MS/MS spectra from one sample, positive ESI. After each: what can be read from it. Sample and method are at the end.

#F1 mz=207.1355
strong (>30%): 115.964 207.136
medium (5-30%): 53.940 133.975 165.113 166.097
Unknown. Retention 617 s.

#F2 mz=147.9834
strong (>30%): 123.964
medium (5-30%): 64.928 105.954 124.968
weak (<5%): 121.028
Reads as inorganic or metal-containing ion. Retention 630 s.

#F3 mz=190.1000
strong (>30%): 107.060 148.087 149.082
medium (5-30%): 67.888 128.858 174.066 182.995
No confident match or formula. Retention 824 s.

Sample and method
Instrument: Q Exactive
This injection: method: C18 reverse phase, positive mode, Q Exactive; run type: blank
Study: ONR Primary - Stool
